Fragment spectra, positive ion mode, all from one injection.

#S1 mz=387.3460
- ++++ over 50%: 369.3375 [C23H45O3+ (H2O lost)]
- +++ 15 to 50%: 283.0464
- ++ 4 to 15%: 81.0767, 95.0850 [C7H11+], 209.0238, 223.0799, 257.2487 [C16H33O2+ (C7H14O2 lost)], 281.0540, 295.2999 [C20H39O+ (C3H8O3 lost)], 295.3213, 297.1052, 299.1851, 299.3017, 313.3118 [C20H41O2+ (C3H6O2 lost)], 341.2335, 370.1489
- + up to 4%: 57.0731, 71.0903, 83.0882, 109.0994, 299.0638, 341.2094
Call: Tentatively the lipid MG 20:0 (C23H46O4, [M+H]+). (p = 0.58). Eluted at 25.5 min.

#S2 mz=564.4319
- ++++ over 50%: 120.9940, 193.0134, 289.1825
- +++ 15 to 50%: 211.0279 [C6H11O6S+], 547.4233
- ++ 4 to 15%: 71.0828, 74.9928, 85.1024 [C6H13+], 102.9818, 111.1177 [C8H15+], 113.1395, 167.1785 [C12H23+], 167.1840, 289.2018, 379.2135 [C18H35O6S+ (C12H27N lost)]
Call: C30H62NO6S+; most likely C30H58O6S as [M+NH4]+. No structure assigned. Class: Carboxylic acids and derivatives. (p = 0.95). Eluted at 28.0 min.
Candidates for C30H58O6S [M+NH4]+, with the chance of each: Propanoic acid, 3,3'-sulfonylbis-, didodecyl ester, CCCCCCCCCCCCOC(=O)CCS(=O)(=O)CCC(=O)OCCCCCCCCCCCC (0.50) | CC(C)CCCCCCCCCOC(=O)CCS(=O)(=O)CCC(=O)OCCCCCCCCCC(C)C (in silico) (0.04) | not listed (0.46)

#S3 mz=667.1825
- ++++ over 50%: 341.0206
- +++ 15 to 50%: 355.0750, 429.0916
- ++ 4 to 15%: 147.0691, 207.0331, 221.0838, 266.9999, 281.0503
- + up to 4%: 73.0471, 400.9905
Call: Reads as siloxane background ion. (p = 0.95). Eluted at 28.3 min.

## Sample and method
Organism: Aspergillus sydowii
Mass spectrometer: TripleTOF 5600
Strain: EXF-12860
Material: culture supernatant
Time: 4 days
Method: TripleTOF 5600+ positive, Phenyl-Hexyl nanoLC
Treatment: 5.13 M NaCl
Data set: Untargeted Metabolomics of cell-free extracts from Aspergillus sydowii grown under low- and high-salt conditions
